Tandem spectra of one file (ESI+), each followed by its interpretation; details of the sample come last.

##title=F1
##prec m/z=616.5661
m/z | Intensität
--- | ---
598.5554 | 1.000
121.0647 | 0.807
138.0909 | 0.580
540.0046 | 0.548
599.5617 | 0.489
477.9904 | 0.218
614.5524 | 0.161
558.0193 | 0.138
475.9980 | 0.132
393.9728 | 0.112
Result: Ranked ion formulas (unconfirmed): C40H74NO3+ (score 0.82, explains 47%). If right, neutral C40H73NO3, [M+H]+. Under C40H74NO3+: peaks explained: 598.5554 C40H72NO2+, 138.0909 C8H12NO+, 121.0647 C8H9O+. Mass differences fit H2O to 598.5554. It comes off at 668 s.

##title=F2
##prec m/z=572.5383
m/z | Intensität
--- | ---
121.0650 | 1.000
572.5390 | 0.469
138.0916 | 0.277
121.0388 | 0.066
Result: Likely N-[2-(4-hydroxyphenyl)ethyl]triacontanamide, CCCCCCCCCCCCCCCCCCCCCCCCCCCCCC(=O)NCCc1ccc(O)cc1 or a close isomer (C38H69NO2, [M+H]+). Class: Phenols. Confidence 0.75. It comes off at 779 s.
Fragment ions: 121.0650: C8H9O+; 138.0916: C8H12NO+; 572.5390: C38H70NO2+ precursor
Possible structures for C38H69NO2 [M+H]+ (probability): CCCCCCCCCCCCCCCCCCCCCCCCCCCCCC(=O)NCCc1ccccc1O (in silico) 11%; N-[2-(4-hydroxyphenyl)ethyl]triacontanamide, CCCCCCCCCCCCCCCCCCCCCCCCCCCCCC(=O)NCCc1ccc(O)cc1 11%; CCCCCCCCCCCCCCCCCCCCCCCCCCCCCC(=O)NCCc1cccc(O)c1 (in silico) 6%; other 72%

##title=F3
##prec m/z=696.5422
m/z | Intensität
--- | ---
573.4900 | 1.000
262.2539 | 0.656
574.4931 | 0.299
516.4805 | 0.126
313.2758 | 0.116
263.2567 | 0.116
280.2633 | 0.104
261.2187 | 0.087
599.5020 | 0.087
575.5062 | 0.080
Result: Tentative composition C40H74NO8+. Confidence 0.52. It comes off at 601 s.
Fragment ions: 261.2187: C18H29O+; 262.2539: C18H32N+; 280.2633: C18H34NO+; 516.4805: C34H62NO2+ loss of C6H12O6; 573.4900: C37H65O4+ loss of C3H9NO4; 575.5062: C37H67O4+ loss of C3H7NO4; 599.5020: C39H67O4+ loss of CH7NO4

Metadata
Source given for the study: food metagenome
MS platform: maXis
Setting: solid material, frozen
Method: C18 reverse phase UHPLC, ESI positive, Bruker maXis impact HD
Food category: food_source_plant
Extract: ethanol-water (19:1)
Material: Green_garlic_tops
Data set: GFOP - Food - Beverage - Data set 1
